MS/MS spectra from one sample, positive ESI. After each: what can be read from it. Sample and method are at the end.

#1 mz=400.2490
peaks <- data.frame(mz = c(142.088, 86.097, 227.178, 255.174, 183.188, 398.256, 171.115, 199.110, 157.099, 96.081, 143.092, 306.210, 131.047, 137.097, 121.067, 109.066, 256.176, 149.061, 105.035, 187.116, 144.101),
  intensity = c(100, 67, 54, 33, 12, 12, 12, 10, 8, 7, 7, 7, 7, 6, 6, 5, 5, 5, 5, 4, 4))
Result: Fragments with one fitting formula: 142.088 C7H12NO2+, 86.097 C5H12N+. RT = 248 s

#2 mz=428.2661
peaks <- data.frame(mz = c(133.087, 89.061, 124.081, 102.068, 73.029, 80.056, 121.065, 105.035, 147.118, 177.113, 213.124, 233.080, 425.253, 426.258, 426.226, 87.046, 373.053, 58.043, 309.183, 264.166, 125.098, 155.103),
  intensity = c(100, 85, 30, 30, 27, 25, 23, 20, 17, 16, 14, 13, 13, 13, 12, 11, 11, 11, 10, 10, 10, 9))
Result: Tentative composition C22H38NO7+. This spectrum alone may not be enough to confirm it. Confidence 0.59. RT = 227 s.
Assigned peaks: 309.183: C21H25O2+; 233.080: C13H13O4+; 177.113: C8H17O4+; 147.118: C11H15+; 133.087: C6H13O3+; 125.098: C8H13O+; 121.065: C8H9O+; 105.035: C7H5O+; 89.061: C4H9O2+; 87.046: C4H7O2+; 73.029: C3H5O2+

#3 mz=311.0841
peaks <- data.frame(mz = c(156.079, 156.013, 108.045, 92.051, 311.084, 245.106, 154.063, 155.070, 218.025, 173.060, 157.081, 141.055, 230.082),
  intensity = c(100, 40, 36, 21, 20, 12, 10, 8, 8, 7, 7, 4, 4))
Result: Tentatively Sulfadimethoxine, COc1cc(NS(=O)(=O)c2ccc(N)cc2)nc(OC)n1 (C12H14N4O4S, [M+H]+). Class: Benzene and substituted derivatives. This scan alone may not settle the call. Confidence 0.64. RT = 231 s.
Assigned peaks: 311.084: precursor; 245.106: C12H13N4O2+ (loss of H2O2S); 156.013: C6H6NO2S+; 155.070: C8H11O3+; 141.055: C7H9O3+; 108.045: C6H6NO+; 92.051: C6H6N+
Possible structures for C12H14N4O4S [M+H]+ (probability): Sulfadimethoxine, COc1cc(NS(=O)(=O)c2ccc(N)cc2)nc(OC)n1, p=0.64; sulphamoprine, COc1cc(OC)nc(NS(=O)(=O)c2ccc(N)cc2)n1, p=0.07; Sulfadoxine, COc1ncnc(NS(=O)(=O)c2ccc(N)cc2)c1OC, p=0.04; not listed, p=0.25

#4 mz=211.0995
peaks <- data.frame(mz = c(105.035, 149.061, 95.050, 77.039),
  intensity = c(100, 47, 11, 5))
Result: [M+H]+ of C11H14O4, probably 2-(2-Hydroxyethoxy)ethyl benzoate, O=C(OCCOCCO)c1ccccc1. Class: Benzene and substituted derivatives. Confidence 0.75. RT = 258 s.
Assigned peaks: 149.061: C9H9O2+ (*CCOC(=O)c1ccccc1); 105.035: C7H5O+ benzoyl; 95.050: C6H7O+; 77.039: C6H5+ phenyl
Possible structures for C11H14O4 [M+H]+ (probability): 2-(2-Hydroxyethoxy)ethyl benzoate, O=C(OCCOCCO)c1ccccc1, p=0.75; not listed, p=0.25

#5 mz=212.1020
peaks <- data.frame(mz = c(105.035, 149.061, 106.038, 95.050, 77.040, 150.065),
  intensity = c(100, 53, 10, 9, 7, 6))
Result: Tentatively 2-(2-Hydroxyethoxy)ethyl benzoate, O=C(OCCOCCO)c1ccccc1 (C11H14O4, [M+H]+). Class: Benzene and substituted derivatives. The selected precursor is its M+1 isotope peak. Confidence 0.62. RT = 222 s

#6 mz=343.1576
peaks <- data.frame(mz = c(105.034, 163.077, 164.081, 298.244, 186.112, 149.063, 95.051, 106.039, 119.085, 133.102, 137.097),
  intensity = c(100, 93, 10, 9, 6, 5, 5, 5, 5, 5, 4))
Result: [M+H]+ of C20H22O5; a weak lead is Di(propylene glycol) dibenzoate, CC(COCC(C)OC(=O)c1ccccc1)OC(=O)c1ccccc1 or something close to it. This scan alone may not settle the call. Confidence 0.69. RT = 257 s.
Assigned peaks: 163.077: C10H11O2+; 137.097: C9H13O+; 133.102: C10H13+; 119.085: C9H11+; 105.034: C7H5O+; 95.051: C6H7O+
Possible structures for C20H22O5 [M+H]+ (probability): Di(propylene glycol) dibenzoate, CC(COCC(C)OC(=O)c1ccccc1)OC(=O)c1ccccc1, p=0.36; 3-(3-benzoyloxypropoxy)propyl benzoate, O=C(OCCCOCCCOC(=O)c1ccccc1)c1ccccc1, p=0.08; 2-(2-benzoyloxypropoxy)propyl benzoate, CC(COC(=O)c1ccccc1)OCC(C)OC(=O)c1ccccc1, p=0.07; 3-(2-benzoyloxypropoxy)propyl benzoate, CC(COCCCOC(=O)c1ccccc1)OC(=O)c1ccccc1, p=0.03; not listed, p=0.46

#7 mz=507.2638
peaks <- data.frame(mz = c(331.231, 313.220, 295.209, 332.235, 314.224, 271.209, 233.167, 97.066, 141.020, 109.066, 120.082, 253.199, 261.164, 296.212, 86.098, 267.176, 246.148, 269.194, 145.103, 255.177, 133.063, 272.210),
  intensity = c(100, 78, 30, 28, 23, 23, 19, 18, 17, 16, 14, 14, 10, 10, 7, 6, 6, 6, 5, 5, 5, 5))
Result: Mass differences fit C6H8O6 to 331.231. Fragments with one fitting formula: 86.098 C5H12N+. RT = 250 s

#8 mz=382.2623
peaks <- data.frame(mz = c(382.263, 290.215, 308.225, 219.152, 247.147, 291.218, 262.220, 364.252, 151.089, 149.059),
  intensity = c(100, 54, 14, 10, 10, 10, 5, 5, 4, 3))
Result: Tentative composition C21H36NO5+. Confidence 0.67. RT = 245 s.
Assigned peaks: 382.263: precursor; 364.252: C21H34NO4+ (loss of H2O); 308.225: C18H30NO3+ (loss of C3H6O2); 290.215: C18H28NO2+ (loss of C3H8O3); 262.220: C17H28NO+; 149.059: C9H9O2+
Possible structures for C21H35NO5 [M+H]+ (probability): 2,3-dihydroxypropyl 4-(11-hydroxyundecylamino)benzoate, O=C(OCC(O)CO)c1ccc(NCCCCCCCCCCCO)cc1, p=0.14; not listed, p=0.86

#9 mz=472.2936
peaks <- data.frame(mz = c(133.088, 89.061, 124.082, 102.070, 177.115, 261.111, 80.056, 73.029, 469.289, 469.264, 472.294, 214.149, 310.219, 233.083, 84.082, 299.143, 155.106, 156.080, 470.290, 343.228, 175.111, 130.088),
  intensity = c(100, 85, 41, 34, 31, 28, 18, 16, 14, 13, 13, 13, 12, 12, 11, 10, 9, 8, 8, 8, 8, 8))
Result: Tentative composition C24H42NO8+. This scan alone may not settle the call. Confidence 0.75. RT = 232 s.
Assigned peaks: 343.228: C22H31O3+; 310.219: C21H28NO+; 175.111: C12H15O+; 156.080: C11H10N+; 155.106: C9H15O2+; 133.088: C6H13O3+; 130.088: C6H12NO2+; 89.061: C4H9O2+; 84.082: C5H10N+; 73.029: C3H5O2+

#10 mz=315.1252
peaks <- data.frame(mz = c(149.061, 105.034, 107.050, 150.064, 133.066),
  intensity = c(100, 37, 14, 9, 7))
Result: Likely Diethylene glycol dibenzoate, O=C(OCCOCCOC(=O)c1ccccc1)c1ccccc1 or a close isomer (C18H18O5, [M+H]+). Confidence 0.88. RT = 219 s.
Assigned peaks: 149.061: C9H9O2+; 133.066: C9H9O+; 107.050: C7H7O+; 105.034: C7H5O+
Possible structures for C18H18O5 [M+H]+ (probability): Diethylene glycol dibenzoate, O=C(OCCOCCOC(=O)c1ccccc1)c1ccccc1, p=0.48; not listed, p=0.52

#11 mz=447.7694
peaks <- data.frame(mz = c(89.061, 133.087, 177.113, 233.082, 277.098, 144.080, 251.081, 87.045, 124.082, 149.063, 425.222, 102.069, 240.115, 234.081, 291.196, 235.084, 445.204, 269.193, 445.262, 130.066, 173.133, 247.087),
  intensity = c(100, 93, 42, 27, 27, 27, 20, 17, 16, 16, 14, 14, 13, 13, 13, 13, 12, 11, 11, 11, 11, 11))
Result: Fragments with one fitting formula: 130.066 C9H8N+, 89.061 C4H9O2+, 87.045 C4H7O2+. RT = 227 s

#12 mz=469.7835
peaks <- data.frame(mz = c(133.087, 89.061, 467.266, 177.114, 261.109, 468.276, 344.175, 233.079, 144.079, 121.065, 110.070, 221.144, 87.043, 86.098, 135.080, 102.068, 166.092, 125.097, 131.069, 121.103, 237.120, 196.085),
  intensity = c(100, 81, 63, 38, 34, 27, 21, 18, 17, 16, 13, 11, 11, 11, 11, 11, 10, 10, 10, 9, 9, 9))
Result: Fragments with one fitting formula: 121.103 C9H13+, 89.061 C4H9O2+, 87.043 C4H7O2+. RT = 230 s

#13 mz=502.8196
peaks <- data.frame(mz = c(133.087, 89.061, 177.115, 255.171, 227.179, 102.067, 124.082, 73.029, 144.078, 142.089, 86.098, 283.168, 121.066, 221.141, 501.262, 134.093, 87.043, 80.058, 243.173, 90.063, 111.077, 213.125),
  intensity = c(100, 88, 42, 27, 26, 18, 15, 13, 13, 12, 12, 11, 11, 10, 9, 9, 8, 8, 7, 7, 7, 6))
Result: Fragments with one fitting formula: 89.061 C4H9O2+, 87.043 C4H7O2+, 86.098 C5H12N+, 73.029 C3H5O2+. RT = 235 s

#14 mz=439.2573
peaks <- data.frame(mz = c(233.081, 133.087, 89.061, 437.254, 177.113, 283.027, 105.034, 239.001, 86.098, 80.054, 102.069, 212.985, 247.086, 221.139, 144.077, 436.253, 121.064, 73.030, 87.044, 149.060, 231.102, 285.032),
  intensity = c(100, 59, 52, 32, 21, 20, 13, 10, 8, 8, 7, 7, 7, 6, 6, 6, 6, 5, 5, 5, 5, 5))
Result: Fragments with one fitting formula: 89.061 C4H9O2+, 87.044 C4H7O2+, 86.098 C5H12N+, 73.030 C3H5O2+. RT = 227 s

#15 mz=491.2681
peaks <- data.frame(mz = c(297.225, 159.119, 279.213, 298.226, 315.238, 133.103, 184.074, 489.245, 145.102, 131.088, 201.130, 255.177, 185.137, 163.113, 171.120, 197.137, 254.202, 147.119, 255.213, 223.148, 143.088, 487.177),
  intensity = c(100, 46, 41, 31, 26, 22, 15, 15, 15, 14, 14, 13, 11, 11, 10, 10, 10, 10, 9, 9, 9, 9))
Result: Tentative composition C27H39O8+. Class: Steroids and steroid derivatives. This scan alone may not settle the call. Confidence 0.85. RT = 243 s.
Assigned peaks: 297.225: C21H29O+; 279.213: C21H27+; 255.213: C19H27+; 255.177: C18H23O+; 223.148: C17H19+; 201.130: C14H17O+; 163.113: C11H15O+; 145.102: C11H13+; 133.103: C10H13+

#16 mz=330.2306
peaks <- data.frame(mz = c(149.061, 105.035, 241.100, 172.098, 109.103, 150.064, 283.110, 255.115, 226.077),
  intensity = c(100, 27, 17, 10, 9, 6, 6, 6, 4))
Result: Tentative composition C17H32NO5+. Confidence 0.60. RT = 231 s.
Assigned peaks: 172.098: C8H14NO3+; 149.061: C9H9O2+; 109.103: C8H13+; 105.035: C7H5O+

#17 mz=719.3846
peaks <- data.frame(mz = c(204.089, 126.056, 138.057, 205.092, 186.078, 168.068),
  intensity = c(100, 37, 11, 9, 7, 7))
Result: Tentative composition C34H59N2O12S+. Confidence 0.50. RT = 259 s.
Assigned peaks: 138.057: C4H12NO2S+; 126.056: C6H8NO2+

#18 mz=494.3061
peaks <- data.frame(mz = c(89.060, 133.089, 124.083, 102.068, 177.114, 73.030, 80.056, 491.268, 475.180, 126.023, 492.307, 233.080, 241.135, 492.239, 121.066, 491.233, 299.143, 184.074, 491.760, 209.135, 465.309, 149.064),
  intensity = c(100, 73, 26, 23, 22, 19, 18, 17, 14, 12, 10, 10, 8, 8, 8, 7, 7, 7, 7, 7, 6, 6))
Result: Fragments with one fitting formula: 89.060 C4H9O2+, 73.030 C3H5O2+. RT = 235 s

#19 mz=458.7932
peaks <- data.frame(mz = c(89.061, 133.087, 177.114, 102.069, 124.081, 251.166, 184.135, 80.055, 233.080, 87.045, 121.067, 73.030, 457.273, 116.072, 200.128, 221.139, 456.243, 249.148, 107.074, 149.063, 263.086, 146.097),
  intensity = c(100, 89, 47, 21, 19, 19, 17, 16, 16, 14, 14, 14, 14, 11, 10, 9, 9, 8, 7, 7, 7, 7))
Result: Fragments with one fitting formula: 146.097 C10H12N+, 116.072 C5H10NO2+, 89.061 C4H9O2+, 87.045 C4H7O2+, 73.030 C3H5O2+. RT = 230 s

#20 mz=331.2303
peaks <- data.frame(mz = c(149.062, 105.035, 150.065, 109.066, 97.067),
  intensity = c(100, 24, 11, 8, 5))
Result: Ion formula C21H31O3+; adduct and structure open. This scan alone may not settle the call. Some main peaks are unassigned, so the spectrum may be mixed. RT = 250 s

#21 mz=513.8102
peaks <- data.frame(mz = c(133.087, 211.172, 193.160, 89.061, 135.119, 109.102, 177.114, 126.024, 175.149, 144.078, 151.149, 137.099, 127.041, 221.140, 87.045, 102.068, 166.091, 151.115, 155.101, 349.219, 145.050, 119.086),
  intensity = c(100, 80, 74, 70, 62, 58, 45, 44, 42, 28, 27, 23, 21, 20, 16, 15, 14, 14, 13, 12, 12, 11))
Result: Fragments with one fitting formula: 151.149 C11H19+, 135.119 C10H15+, 119.086 C9H11+, 109.102 C8H13+, 89.061 C4H9O2+, 87.045 C4H7O2+. RT = 235 s

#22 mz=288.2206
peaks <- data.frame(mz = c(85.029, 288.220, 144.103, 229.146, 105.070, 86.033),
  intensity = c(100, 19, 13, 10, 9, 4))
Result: Candidate ion formulas, none certain: C15H30NO4+ (67% of fragment height). Fragments with one fitting formula: 85.029 C4H5O2+. RT = 251 s

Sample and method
Organism: Homo sapiens
MS platform: maXis
Preparation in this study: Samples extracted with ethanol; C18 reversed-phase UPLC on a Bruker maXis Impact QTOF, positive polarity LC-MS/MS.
Method: C18 RP-UPLC maXis Impact positive mode
Material: feces
Clinical group: healthy late preterm infant
